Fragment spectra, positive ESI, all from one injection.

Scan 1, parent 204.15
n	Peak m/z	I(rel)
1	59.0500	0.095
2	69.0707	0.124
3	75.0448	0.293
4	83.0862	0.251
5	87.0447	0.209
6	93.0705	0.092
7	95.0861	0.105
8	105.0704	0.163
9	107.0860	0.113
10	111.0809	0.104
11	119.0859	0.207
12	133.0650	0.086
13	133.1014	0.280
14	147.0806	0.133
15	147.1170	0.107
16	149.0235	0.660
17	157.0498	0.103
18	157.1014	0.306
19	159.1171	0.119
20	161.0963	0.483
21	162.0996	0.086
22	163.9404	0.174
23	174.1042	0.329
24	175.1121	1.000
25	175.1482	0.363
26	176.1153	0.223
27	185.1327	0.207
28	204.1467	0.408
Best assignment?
By mass alone: 159.1171 C12H15+, 157.1014 C12H13+, 147.1170 C11H15+, 133.1014 C10H13+, 119.0859 C9H11+, 107.0860 C8H11+, 105.0704 C8H9+, 95.0861 C7H11+, 93.0705 C7H9+, 83.0862 C6H11+, 69.0707 C5H9+. No formula scored well. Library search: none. RT = 36.9 min

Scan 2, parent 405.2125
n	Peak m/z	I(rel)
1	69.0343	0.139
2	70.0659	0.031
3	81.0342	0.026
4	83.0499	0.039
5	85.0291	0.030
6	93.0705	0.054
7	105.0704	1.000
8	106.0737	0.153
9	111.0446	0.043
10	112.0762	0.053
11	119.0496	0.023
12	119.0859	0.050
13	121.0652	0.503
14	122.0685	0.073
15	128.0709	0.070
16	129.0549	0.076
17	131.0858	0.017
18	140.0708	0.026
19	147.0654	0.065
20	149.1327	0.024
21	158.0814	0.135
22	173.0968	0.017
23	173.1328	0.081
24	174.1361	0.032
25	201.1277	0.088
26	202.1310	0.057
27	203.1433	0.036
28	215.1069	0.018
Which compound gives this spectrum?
By mass alone: 129.0549 C6H9O3+, 128.0709 C6H10NO2+, 121.0652 C8H9O+, 112.0762 C6H10NO+, 105.0704 C8H9+, 93.0705 C7H9+, 69.0343 C4H5O+. No formula scored well. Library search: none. RT = 36.9 min

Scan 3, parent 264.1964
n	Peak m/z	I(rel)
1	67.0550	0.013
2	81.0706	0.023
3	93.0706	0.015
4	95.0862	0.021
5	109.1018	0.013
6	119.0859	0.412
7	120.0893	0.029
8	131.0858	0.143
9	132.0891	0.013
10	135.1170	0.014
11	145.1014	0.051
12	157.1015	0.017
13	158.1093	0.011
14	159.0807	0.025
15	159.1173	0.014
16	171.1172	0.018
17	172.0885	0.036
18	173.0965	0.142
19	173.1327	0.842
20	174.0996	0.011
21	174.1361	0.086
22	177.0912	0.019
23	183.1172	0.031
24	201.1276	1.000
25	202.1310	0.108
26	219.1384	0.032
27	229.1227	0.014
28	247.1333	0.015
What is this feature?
By mass alone: 145.1014 C11H13+, 131.0858 C10H11+, 119.0859 C9H11+. No formula scored well. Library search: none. RT = 36.9 min

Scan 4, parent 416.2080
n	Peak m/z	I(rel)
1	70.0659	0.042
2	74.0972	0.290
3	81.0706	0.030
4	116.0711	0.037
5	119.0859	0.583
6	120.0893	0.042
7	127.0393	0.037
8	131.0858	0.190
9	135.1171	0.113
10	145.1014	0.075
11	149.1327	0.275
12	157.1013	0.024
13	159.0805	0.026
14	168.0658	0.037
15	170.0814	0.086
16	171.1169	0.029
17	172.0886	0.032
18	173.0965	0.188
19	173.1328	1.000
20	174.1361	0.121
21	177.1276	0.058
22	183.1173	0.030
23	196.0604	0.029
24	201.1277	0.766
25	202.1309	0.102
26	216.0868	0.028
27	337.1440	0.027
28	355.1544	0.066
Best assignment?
By mass alone: 149.1327 C11H17+, 145.1014 C11H13+, 131.0858 C10H11+, 119.0859 C9H11+, 74.0972 C4H12N+. No formula scored well. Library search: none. RT = 36.9 min

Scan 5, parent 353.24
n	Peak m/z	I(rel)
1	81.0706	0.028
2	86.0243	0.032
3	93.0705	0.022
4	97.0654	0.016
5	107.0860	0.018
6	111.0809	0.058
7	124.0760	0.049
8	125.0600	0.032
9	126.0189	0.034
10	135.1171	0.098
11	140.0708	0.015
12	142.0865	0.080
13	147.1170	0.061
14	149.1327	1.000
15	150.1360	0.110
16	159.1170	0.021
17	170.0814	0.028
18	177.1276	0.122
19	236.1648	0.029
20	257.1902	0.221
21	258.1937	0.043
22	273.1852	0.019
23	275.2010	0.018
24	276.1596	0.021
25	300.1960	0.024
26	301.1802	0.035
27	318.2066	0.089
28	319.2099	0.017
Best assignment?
By mass alone: 149.1327 C11H17+, 147.1170 C11H15+, 111.0809 C7H11O+. No formula scored well. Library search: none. RT = 36.9 min

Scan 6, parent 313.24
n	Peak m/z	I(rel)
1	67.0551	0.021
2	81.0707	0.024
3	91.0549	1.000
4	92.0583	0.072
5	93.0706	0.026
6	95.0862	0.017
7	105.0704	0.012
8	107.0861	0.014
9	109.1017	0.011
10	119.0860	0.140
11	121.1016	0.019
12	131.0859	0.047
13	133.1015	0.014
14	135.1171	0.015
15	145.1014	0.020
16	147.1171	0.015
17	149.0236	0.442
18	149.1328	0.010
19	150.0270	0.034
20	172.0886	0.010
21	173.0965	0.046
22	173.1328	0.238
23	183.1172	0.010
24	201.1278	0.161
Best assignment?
By mass alone: 91.0549 C7H7+. No formula scored well. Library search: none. RT = 37.0 min

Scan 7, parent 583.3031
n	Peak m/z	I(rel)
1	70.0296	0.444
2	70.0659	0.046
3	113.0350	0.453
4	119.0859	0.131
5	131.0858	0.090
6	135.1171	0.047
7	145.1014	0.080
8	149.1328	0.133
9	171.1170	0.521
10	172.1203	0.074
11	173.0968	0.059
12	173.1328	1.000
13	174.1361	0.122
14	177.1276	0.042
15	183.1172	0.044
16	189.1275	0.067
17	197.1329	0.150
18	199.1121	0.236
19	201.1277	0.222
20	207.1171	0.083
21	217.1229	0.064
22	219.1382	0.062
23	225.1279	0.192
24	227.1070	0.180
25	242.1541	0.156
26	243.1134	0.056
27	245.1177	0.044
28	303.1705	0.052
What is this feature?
By mass alone: 171.1170 C13H15+, 149.1328 C11H17+, 145.1014 C11H13+, 131.0858 C10H11+, 119.0859 C9H11+, 113.0350 C4H5N2O2+, 70.0296 C3H4NO+. No formula scored well. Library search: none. RT = 37.0 min

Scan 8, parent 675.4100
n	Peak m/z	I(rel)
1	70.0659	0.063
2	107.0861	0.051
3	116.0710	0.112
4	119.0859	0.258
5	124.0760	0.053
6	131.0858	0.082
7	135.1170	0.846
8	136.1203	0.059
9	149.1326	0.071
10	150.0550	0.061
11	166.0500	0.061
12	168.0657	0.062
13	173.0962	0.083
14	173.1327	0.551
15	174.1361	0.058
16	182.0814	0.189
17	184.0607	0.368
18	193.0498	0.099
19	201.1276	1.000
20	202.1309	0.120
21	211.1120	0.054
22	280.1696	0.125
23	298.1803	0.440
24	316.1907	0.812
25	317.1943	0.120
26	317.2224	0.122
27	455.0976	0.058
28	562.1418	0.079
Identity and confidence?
By mass alone: 149.1326 C11H17+, 131.0858 C10H11+, 124.0760 C7H10NO+, 119.0859 C9H11+, 116.0710 C5H10NO2+, 107.0861 C8H11+, 70.0659 C4H8N+. No formula scored well. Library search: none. RT = 37.5 min

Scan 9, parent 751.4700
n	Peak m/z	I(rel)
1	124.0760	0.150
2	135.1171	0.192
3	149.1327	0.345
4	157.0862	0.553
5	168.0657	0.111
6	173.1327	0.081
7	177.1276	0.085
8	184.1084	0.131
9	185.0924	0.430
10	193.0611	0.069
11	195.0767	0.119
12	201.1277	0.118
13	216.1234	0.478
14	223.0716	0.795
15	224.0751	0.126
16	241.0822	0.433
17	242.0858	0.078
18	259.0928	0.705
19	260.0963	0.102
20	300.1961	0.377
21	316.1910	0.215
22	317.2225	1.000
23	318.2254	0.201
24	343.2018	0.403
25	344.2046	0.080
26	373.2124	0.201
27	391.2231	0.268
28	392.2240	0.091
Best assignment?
By mass alone: 149.1327 C11H17+, 124.0760 C7H10NO+. No formula scored well. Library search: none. RT = 37.6 min

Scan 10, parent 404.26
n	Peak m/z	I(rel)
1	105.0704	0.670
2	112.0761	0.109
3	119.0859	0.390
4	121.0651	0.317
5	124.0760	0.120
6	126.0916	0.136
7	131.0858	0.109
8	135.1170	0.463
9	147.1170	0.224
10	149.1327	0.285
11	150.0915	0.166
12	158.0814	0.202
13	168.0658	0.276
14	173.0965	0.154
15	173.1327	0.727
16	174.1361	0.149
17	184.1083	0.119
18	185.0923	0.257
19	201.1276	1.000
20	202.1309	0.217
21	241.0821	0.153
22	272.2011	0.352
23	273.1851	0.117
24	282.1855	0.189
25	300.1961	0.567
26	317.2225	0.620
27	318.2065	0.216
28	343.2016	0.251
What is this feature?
By mass alone: 149.1327 C11H17+, 147.1170 C11H15+, 131.0858 C10H11+, 124.0760 C7H10NO+, 121.0651 C8H9O+, 119.0859 C9H11+, 112.0761 C6H10NO+, 105.0704 C8H9+. No formula scored well. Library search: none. RT = 37.7 min

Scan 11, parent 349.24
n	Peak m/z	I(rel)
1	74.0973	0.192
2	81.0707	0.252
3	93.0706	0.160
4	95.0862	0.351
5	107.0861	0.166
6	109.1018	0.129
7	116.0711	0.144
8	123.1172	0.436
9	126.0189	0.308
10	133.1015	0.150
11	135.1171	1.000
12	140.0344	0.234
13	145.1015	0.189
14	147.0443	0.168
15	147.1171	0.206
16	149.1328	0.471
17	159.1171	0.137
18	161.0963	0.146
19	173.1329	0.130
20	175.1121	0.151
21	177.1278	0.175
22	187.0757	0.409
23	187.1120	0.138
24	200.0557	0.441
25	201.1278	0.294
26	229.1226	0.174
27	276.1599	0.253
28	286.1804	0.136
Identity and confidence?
By mass alone: 159.1171 C12H15+, 149.1328 C11H17+, 147.1171 C11H15+, 145.1015 C11H13+, 140.0344 C6H6NO3+, 133.1015 C10H13+, 126.0189 C5H4NO3+, 123.1172 C9H15+, 116.0711 C5H10NO2+, 109.1018 C8H13+, 107.0861 C8H11+, 95.0862 C7H11+, 93.0706 C7H9+, 81.0707 C6H9+, 74.0973 C4H12N+. No formula scored well. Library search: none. RT = 37.8 min

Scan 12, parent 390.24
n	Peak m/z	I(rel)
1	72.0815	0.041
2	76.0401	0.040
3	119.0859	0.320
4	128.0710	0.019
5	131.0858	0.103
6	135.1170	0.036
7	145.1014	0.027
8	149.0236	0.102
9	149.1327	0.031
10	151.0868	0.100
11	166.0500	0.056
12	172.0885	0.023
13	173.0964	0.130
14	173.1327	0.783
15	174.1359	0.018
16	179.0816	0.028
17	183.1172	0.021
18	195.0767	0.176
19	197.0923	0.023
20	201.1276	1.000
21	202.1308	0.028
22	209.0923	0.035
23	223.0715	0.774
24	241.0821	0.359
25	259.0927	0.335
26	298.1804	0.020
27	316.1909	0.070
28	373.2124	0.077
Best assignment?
By mass alone: 131.0858 C10H11+, 119.0859 C9H11+. No formula scored well. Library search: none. RT = 38.0 min

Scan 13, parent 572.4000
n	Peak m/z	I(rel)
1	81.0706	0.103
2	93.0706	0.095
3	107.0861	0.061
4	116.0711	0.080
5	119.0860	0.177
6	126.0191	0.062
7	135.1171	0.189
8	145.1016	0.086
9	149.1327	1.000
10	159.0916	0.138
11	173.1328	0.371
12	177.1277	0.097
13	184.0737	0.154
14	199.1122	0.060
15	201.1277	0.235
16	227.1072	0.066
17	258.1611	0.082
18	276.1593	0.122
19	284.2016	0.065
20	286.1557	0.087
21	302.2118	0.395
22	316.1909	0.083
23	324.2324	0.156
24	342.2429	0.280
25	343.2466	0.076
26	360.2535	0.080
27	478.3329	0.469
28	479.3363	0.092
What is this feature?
By mass alone: 149.1327 C11H17+, 145.1016 C11H13+, 126.0191 C5H4NO3+, 119.0860 C9H11+, 116.0711 C5H10NO2+, 107.0861 C8H11+, 93.0706 C7H9+, 81.0706 C6H9+. No formula scored well. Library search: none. RT = 38.1 min

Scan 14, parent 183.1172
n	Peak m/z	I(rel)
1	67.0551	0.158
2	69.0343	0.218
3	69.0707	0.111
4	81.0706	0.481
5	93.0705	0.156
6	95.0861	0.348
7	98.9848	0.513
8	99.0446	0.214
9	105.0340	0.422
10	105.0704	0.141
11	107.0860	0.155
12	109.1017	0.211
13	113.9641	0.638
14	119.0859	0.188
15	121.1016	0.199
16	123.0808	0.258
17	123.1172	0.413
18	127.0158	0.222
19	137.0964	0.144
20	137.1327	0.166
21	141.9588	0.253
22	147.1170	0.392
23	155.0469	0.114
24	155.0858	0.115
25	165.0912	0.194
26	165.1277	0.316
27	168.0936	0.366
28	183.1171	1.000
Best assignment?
By mass alone: 155.0858 C12H11+, 105.0704 C8H9+, 69.0707 C5H9+, 67.0551 C5H7+. No formula scored well. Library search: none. RT = 38.2 min

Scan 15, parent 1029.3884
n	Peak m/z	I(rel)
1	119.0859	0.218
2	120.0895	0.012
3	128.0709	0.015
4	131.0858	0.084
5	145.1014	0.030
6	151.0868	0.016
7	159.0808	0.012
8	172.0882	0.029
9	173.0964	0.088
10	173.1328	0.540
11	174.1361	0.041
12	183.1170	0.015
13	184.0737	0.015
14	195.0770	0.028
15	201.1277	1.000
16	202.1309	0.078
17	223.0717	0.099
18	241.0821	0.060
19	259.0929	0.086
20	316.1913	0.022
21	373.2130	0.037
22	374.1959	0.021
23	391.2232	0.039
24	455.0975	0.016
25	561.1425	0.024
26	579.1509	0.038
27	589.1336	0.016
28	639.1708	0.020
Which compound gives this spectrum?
By mass alone: 131.0858 C10H11+, 119.0859 C9H11+. No formula scored well. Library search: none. RT = 38.3 min

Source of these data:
Organism or sample type: Aspergillus aculeatus
Instrument: Q Exactive
Title: FAC-MS A terreus
